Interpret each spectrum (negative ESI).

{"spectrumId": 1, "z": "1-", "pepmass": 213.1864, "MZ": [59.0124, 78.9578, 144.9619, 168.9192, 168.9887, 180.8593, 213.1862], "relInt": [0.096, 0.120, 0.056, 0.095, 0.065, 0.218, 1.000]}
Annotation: Best ion formula, uncertain: C13H25O2-. A better scan would help confirm this. It comes off at 256 s. Energy setting: 24.

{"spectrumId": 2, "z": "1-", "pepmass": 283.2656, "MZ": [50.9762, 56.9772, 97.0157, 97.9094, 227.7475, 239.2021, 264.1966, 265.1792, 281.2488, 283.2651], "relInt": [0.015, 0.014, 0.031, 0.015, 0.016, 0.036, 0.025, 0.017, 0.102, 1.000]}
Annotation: Ion C18H35O2-, likely [M-H]- of C18H36O2; structure open. It comes off at 258 s. Energy setting: 24.

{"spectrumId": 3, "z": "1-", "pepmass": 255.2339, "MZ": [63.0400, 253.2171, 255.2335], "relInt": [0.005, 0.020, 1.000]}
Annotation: The ion is C16H31O2-. A better scan would help confirm this. It comes off at 259 s. Energy setting: 24.

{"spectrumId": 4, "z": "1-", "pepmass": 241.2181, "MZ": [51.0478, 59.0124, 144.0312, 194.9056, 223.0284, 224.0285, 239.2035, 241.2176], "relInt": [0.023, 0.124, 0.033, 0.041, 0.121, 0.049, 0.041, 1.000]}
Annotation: Ion C15H29O2-, likely [M-H]- of C15H30O2; structure open. It comes off at 265 s. Energy setting: 24.

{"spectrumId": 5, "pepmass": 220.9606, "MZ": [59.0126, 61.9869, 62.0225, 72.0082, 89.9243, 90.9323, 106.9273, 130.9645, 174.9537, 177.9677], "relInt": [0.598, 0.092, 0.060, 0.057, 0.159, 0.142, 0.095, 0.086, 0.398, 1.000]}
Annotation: Likely inorganic or metal-containing ion. Confidence 0.80. It comes off at 263 s. Energy setting: 24.

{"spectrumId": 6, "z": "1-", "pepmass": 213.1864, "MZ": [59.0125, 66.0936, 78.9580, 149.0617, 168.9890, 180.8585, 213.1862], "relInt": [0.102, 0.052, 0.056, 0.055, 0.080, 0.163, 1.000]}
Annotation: Best ion formula, uncertain: C13H25O2-. A better scan would help confirm this. It comes off at 267 s. Energy setting: 24.

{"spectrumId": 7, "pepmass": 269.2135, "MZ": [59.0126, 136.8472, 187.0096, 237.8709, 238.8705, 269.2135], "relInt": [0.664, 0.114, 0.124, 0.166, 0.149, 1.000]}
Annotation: Best ion formula, uncertain: C16H29O3-. A better scan would help confirm this. The spectrum may be mixed. It comes off at 261 s. Energy setting: 24.

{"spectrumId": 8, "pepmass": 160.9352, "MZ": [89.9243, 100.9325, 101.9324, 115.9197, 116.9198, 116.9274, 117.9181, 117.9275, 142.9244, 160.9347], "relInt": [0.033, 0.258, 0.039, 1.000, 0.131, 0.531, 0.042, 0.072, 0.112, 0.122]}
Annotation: Likely inorganic or metal-containing ion. Confidence 0.80. It comes off at 269 s. Energy setting: 24.

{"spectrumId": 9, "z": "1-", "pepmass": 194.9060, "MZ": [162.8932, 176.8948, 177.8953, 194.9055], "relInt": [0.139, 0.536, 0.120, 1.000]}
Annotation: Likely inorganic or metal-containing ion. Confidence 0.80. It comes off at 257 s. Energy setting: 24.

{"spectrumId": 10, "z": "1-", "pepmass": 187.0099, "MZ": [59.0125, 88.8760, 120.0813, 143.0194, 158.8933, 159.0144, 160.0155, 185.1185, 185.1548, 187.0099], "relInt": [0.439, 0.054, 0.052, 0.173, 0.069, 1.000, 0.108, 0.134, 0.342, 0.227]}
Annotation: Precursor loses CO to 159.0144, CO2 to 143.0194. No confident formula. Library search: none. It comes off at 264 s. Energy setting: 24.

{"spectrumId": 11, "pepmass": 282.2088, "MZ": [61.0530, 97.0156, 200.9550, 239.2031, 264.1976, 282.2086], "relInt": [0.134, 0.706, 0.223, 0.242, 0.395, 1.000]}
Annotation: Precursor loses H2O to 264.1976, HNCO to 239.2031. Best ion formula, uncertain: C16H28NO3-. It comes off at 266 s. Energy setting: 24.

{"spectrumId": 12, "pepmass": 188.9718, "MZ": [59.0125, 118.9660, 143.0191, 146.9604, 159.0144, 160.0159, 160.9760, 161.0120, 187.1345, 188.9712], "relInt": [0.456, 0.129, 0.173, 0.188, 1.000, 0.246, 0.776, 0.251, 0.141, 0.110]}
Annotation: Precursor loses CO to 160.9760, C2H2O to 146.9604. No confident formula. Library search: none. It comes off at 259 s. Energy setting: 24.

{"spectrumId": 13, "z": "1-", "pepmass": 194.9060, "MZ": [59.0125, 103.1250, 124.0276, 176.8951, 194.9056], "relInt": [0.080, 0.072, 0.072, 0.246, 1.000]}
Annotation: Likely inorganic or metal-containing ion. A better scan would help confirm this. Confidence 0.78. It comes off at 268 s. Energy setting: 24.

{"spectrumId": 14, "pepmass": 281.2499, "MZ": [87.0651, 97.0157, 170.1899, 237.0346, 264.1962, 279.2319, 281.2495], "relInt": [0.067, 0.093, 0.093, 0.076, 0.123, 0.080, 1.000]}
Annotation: Best ion formula, uncertain: C18H33O2-. A better scan would help confirm this. It comes off at 278 s. Energy setting: 24.

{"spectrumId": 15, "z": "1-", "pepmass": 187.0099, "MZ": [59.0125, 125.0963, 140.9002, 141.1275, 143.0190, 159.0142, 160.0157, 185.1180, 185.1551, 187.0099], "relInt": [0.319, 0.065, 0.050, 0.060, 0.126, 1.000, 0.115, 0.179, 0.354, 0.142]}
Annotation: Precursor loses CO to 159.0142, CO2 to 143.0190. No confident formula. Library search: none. It comes off at 274 s. Energy setting: 24.

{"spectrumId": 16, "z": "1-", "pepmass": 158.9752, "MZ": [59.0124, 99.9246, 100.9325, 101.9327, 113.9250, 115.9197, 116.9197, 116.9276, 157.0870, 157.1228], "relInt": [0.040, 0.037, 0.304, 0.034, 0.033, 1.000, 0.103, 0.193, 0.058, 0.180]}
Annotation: Likely inorganic or metal-containing ion. Confidence 0.80. It comes off at 266 s. Energy setting: 24.

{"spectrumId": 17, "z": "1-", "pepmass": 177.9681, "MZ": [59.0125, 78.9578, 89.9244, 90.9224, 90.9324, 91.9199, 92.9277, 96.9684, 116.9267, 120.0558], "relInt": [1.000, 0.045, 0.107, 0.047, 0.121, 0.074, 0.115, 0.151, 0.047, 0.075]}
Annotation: Likely inorganic or metal-containing ion. Confidence 0.80. It comes off at 274 s. Energy setting: 24.

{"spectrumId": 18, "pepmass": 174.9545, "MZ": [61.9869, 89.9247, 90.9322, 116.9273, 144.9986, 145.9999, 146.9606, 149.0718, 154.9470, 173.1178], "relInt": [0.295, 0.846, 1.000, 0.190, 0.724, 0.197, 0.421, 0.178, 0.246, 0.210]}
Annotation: Likely inorganic or metal-containing ion. Confidence 0.80. It comes off at 268 s. Energy setting: 24.

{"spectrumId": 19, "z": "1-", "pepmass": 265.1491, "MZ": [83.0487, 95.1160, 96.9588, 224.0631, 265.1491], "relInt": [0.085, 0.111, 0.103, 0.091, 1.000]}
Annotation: Best ion formula, uncertain: C12H25O4S-. It comes off at 269 s. Energy setting: 24.

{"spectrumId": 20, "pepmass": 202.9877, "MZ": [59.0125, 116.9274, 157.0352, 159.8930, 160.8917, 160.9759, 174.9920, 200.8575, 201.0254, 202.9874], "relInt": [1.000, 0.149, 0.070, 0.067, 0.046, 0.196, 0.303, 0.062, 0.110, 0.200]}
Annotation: Precursor loses CO to 174.9920, C2H2O to 160.9759. No confident formula. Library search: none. It comes off at 262 s. Energy setting: 24.

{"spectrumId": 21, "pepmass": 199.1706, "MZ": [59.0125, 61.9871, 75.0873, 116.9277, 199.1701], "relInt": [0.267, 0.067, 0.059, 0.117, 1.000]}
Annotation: Best ion formula, uncertain: C12H23O2-. It comes off at 278 s. Energy setting: 24.

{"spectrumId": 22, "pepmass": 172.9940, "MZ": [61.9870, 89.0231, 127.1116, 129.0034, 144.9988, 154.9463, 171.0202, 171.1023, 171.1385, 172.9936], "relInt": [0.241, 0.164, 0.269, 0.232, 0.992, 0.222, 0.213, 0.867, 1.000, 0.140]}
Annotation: Precursor loses CO to 144.9988, CO2 to 129.0034. No confident formula. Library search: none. It comes off at 264 s. Energy setting: 24.

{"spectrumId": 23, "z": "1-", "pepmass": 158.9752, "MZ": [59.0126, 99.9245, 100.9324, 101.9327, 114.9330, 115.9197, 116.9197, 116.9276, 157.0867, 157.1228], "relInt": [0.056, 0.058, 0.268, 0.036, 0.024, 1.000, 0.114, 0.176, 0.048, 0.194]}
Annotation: Likely inorganic or metal-containing ion. Confidence 0.80. It comes off at 256 s. Energy setting: 24.

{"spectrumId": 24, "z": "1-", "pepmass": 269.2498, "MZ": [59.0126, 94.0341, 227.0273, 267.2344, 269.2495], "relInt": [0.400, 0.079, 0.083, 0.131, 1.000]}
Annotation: The ion is C17H33O2-. The spectrum may be mixed. It comes off at 264 s. Energy setting: 24.

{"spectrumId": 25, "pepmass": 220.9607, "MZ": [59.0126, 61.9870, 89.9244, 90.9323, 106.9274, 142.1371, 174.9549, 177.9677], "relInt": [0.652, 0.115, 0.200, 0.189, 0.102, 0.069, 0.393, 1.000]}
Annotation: Likely inorganic or metal-containing ion. Confidence 0.80. It comes off at 273 s. Energy setting: 24.

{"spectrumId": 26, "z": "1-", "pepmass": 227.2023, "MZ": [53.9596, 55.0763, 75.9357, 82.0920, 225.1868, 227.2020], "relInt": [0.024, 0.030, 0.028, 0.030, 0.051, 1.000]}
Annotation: Best ion formula, uncertain: C14H27O2-. A better scan would help confirm this. It comes off at 274 s. Energy setting: 24.

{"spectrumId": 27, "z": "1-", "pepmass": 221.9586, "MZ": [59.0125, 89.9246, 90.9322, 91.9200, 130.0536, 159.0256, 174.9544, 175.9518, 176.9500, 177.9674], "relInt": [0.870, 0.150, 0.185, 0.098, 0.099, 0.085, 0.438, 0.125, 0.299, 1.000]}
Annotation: Likely inorganic or metal-containing ion. Confidence 0.80. It comes off at 276 s. Energy setting: 24.

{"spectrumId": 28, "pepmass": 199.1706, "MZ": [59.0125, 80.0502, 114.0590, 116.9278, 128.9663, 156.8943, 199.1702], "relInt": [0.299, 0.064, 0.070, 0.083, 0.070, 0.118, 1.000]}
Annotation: The ion is C12H23O2-. A better scan would help confirm this. It comes off at 267 s. Energy setting: 24.

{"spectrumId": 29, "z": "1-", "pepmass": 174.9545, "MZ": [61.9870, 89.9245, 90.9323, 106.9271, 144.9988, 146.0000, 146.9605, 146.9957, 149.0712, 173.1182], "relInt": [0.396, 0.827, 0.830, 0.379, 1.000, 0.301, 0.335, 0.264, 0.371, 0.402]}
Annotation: Likely inorganic or metal-containing ion. Confidence 0.80. It comes off at 258 s. Energy setting: 24.

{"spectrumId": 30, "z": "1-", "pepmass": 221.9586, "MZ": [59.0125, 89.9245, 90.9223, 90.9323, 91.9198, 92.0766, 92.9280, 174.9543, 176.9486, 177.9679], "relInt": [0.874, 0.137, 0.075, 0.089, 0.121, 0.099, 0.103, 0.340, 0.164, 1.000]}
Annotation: Likely inorganic or metal-containing ion. Confidence 0.80. It comes off at 266 s. Energy setting: 24.

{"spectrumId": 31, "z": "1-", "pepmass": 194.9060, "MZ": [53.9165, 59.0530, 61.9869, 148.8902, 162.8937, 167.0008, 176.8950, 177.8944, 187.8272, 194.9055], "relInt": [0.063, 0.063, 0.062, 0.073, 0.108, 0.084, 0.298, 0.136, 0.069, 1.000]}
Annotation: Likely inorganic or metal-containing ion. Confidence 0.80. It comes off at 278 s. Energy setting: 24.

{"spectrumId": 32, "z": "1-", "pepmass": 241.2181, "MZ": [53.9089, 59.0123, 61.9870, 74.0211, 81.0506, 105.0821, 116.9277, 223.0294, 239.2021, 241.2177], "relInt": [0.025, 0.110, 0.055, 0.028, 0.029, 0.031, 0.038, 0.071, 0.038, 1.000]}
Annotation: Best ion formula, uncertain: C15H29O2-. It comes off at 275 s. Energy setting: 24.

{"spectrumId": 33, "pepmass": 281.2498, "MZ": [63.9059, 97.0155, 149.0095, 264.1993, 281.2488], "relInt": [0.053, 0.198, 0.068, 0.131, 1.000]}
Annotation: The ion is C18H33O2-. It comes off at 258 s. Energy setting: 24.

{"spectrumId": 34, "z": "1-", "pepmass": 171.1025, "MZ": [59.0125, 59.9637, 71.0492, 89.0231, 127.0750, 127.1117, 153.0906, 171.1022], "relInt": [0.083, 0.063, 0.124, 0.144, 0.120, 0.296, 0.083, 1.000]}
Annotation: Precursor loses CO2 to 127.1117. No confident formula. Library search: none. The spectrum may be mixed. It comes off at 276 s. Energy setting: 24.

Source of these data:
Source: Homo sapiens
Acquired on: Thermo Q Exactive Orbitrap
Sample: material: cultured cells; genotype: IFITM3 overexpression; strain: THP1; group: THP1 Oe-IFITM3; chromatography: Reversed phase; ACQUITY UPLC HSS T3 (150 x 2.1mm,1.8um)
Project: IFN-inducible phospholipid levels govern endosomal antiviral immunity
